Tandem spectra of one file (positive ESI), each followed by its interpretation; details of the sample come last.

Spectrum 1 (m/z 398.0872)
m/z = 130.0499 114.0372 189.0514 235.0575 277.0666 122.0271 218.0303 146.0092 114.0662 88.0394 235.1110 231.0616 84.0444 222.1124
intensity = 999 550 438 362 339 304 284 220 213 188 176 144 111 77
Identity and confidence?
By mass alone: 130.0499 C5H8NO3+, 114.0662 C4H8N3O+, 88.0394 C3H6NO2+, 84.0444 C4H6NO+. Retention 2.1 min.

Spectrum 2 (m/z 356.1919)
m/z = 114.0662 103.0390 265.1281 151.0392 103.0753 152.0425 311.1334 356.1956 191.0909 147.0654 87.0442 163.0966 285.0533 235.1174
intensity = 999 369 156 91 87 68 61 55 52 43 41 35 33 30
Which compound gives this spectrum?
Ion formula probably C14H30NO9+. A better scan would help confirm this. Retention 1.8 min.

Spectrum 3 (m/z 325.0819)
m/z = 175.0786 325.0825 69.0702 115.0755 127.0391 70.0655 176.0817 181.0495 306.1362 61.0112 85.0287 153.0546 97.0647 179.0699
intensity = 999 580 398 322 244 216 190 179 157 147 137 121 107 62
label = [C8H15O2S+ loss of C4H3N2NaO3] [precursor] [C5H9+] [C6H11O2+] [C6H7O3+ loss of C6H11N2NaO2S] [C4H8N+] - [C9H9O4+ loss of C3H9N2NaOS] - [C2H5S+] [C4H5O2+] [C8H9O3+ loss of C4H9N2NaO2S] [C6H9O+] [C10H11O3+ loss of C2H7N2NaO2S]
Annotation?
C12H18N2NaO5S+; most likely C12H18N2O5S as [M+Na]+. No structure assigned. Another ion of the same compound would help confirm this. Estimated probability 0.71. Retention 2.1 min.

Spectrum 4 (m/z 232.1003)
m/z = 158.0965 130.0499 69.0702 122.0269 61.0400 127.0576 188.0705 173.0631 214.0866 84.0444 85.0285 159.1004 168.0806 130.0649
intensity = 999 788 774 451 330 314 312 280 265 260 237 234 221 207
label = - [C5H8NO3+ loss of C5H10S] [C5H9+ loss of C5H9NO3S] [C3H8NO2S+ loss of C7H10O] - [C7H11S+ loss of C3H7NO3] - [C8H13O2S+ loss of C2H5NO] - [C4H6NO+ loss of C6H12O2S] [C4H5O2+ loss of C6H13NOS] - - [C9H8N+ loss of CH10O3S]
Best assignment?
C10H18NO3S+; most likely C10H17NO3S as [M+H]+. No structure assigned. Class: Carboxylic acids and derivatives. A better scan would help confirm this. Estimated probability 0.71. Retention 2.1 min.

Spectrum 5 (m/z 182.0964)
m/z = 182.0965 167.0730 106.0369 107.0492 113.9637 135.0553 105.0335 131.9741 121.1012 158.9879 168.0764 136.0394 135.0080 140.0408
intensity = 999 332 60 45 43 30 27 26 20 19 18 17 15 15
label = [precursor] [C12H9N+•] - - - - - - - - - - - -
What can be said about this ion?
C13H12N+; most likely C13H11N as [M+H]+. No structure assigned. Estimated probability 0.78. Retention 1.9 min.

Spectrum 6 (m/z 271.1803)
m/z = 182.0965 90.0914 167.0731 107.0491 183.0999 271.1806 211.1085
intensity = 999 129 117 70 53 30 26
label = [C13H12N+ (piece *C(C)(c1ccccc1)c1ccccn1)] [C4H12NO+ (piece *OCCN(C)C)] [C12H9N+•] [C7H7O+ loss of C10H16N2] - [precursor] -
Identity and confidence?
[M+H]+ of C17H22N2O, probably Doxylamine, CN(C)CCOC(C)(c1ccccc1)c1ccccn1. Class: Benzene and substituted derivatives. Estimated probability 0.87. Retention 1.8 min.
Structure candidates for C17H22N2O [M+H]+, most likely first: Doxylamine, CN(C)CCOC(C)(c1ccccc1)c1ccccn1 (0.87); none of these (0.13)

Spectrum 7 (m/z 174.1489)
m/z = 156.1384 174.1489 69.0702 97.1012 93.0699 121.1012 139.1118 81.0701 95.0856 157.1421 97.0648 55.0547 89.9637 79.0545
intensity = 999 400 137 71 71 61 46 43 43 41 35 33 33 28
label = [C9H18NO+ loss of H2O] [precursor] [C5H9+ loss of C4H11NO2] [C7H13+ loss of C2H7NO2] [C7H9+ loss of C2H11NO2] [C9H13+ loss of 2 H2O + NH3] [C9H15O+ loss of H2O + NH3] [C6H9+ loss of C3H11NO2] [C7H11+ loss of C2H9NO2] - - - - -
Which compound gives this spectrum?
[M+H]+ of C9H19NO2; best candidate, uncertain: 9-aminononanoic acid, NCCCCCCCCC(=O)O. Estimated probability 0.68. Retention 1.9 min.
Structure candidates for C9H19NO2 [M+H]+, most likely first: 9-aminononanoic acid, NCCCCCCCCC(=O)O (0.68); none of these (0.32)

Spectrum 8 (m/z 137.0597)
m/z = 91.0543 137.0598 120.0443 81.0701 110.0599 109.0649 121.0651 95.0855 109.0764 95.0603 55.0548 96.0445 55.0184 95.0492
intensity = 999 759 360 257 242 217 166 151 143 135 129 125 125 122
label = [C7H7+ loss of CH2O2] [precursor] - [C6H9+ loss of C2O2] - [C7H9O+ loss of CO] - - - - [C4H7+ loss of C4H2O2] - [C3H3O+ loss of C5H6O] [C6H7O+ loss of C2H2O]
What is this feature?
C8H9O2+; most likely C8H8O2 as [M+H]+. No structure assigned. Estimated probability 0.77. Retention 1.8 min.
Structure candidates for C8H8O2 [M+H]+, most likely first: 4-ethylcyclohexa-3,5-diene-1,2-dione, CCC1=CC(=O)C(=O)C=C1 (0.05); 3-ethylcyclohexa-3,5-diene-1,2-dione, CCC1=CC=CC(=O)C1=O (0.05); 2,6-Dimethylbenzoquinone, CC1=CC(=O)C=C(C)C1=O (0.04); none of these (0.86)

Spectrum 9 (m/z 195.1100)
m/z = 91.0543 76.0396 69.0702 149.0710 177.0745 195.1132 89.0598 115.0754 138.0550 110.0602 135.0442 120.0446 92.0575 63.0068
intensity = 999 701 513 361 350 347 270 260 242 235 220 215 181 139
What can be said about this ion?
By mass alone: 115.0754 C6H11O2+, 89.0598 C4H9O2+, 76.0396 C2H6NO2+, 69.0702 C5H9+. Often a marker: 89.0598 (polyethylene glycol unit); isomers are possible. Retention 1.8 min.

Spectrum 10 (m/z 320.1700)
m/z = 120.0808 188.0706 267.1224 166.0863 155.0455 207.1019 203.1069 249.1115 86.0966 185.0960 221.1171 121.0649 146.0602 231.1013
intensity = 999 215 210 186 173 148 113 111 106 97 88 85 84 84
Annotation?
Tentative formulas, best first: C14H26NO7+, score 0.72. Under C14H26NO7+: main product ions: 267.1224 C14H19O5+, 249.1115 C14H17O4+, 231.1013 C14H15O3+, 221.1171 C13H17O3+, 207.1019 C12H15O3+, 203.1069 C13H15O2+, 188.0706 C11H10NO2+, 185.0960 C13H13O+, 166.0863 C9H12NO2+, 121.0649 C8H9O+. Retention 1.9 min.

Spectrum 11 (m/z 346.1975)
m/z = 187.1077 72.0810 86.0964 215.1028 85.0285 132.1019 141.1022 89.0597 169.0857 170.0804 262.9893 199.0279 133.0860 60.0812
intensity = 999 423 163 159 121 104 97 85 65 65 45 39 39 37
label = [C8H15N2O3+ loss of C7H13NO3] [C4H10N+] [C5H12N+] [C9H15N2O4+ loss of C6H13NO2] [C4H5O2+] [C6H14NO2+] [C7H13N2O+] [C4H9O2+] [C9H13O3+ loss of C6H15N3O3] [C8H12NO3+ loss of C7H16N2O3] - - - -
What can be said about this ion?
Tentatively Asp-Val-Leu, CC(C)CC(NC(=O)C(NC(=O)C(N)CC(=O)O)C(C)C)C(=O)O or a related isomer (C15H27N3O6, [M+H]+). Estimated probability 0.50. Retention 2.1 min.

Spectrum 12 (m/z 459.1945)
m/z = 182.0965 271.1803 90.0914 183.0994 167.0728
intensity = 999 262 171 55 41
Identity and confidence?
Tentative formulas, best first: C18H32N2NaO10+, score 0.65. If right, neutral C18H32N2O10, [M+Na]+. Under C18H32N2NaO10+: fragment formulas: 271.1803 C17H23N2O+, 182.0965 C13H12N+, 90.0914 C4H12NO+. Retention 1.9 min.

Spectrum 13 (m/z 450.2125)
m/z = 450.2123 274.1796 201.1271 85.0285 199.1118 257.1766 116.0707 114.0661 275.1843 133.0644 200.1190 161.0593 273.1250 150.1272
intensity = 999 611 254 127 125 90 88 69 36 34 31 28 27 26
label = [precursor] [C17H24NO2+ loss of C6H8O6] [C14H17O+] [C4H5O2+] [C14H15O+] [C17H23NO+•] [C5H10NO2+] - - [C9H9O+] - [C10H9O2+] - [C10H16N+]
Identity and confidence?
C23H32NO8+; most likely C23H31NO8 as [M+H]+. No structure assigned. Estimated probability 0.79. Retention 2.0 min.
Structure candidates for C23H31NO8 [M+H]+, most likely first: C[N+]1([O-])CCC23CCCCC2C1Cc1ccc(OC2OC(C(=O)O)C(O)C(O)C2O)cc13 (in silico) (0.11); CN1CCC23CCCCC2C1C(O)c1ccc(OC2OC(C(=O)O)C(O)C(O)C2O)cc13 (0.11); none of these (0.78)

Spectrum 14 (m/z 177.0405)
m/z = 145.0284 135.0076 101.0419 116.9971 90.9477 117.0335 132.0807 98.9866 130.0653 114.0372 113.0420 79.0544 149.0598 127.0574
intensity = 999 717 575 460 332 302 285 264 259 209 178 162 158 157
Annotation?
Unassigned. Retention 1.9 min.

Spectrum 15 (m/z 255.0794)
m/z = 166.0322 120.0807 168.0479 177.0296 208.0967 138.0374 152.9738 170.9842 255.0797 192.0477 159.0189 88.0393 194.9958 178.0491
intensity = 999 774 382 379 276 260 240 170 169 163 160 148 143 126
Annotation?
Tentative formulas, best first: C11H15N2O3S+, score 0.89. If right, neutral C11H14N2O3S, [M+H]+. Under C11H15N2O3S+: fragments: 208.0967 C11H14NO3+, 192.0477 C10H10NOS+, 178.0491 C9H8NO3+, 177.0296 C8H5N2O3+, 168.0479 C8H10NOS+, 166.0322 C8H8NOS+, 138.0374 C7H8NS+, 120.0807 C8H10N+, 88.0393 C3H6NO2+. Retention 2.1 min.

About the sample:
Species: Homo sapiens
MS platform: Q Exactive
Preparation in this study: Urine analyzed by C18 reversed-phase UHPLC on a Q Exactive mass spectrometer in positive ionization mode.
Run details: material: urine; method: C18 RP-UHPLC positive mode, Q Exactive; clinical group: healthy
Study: SEED Grants - - Urine
Accession: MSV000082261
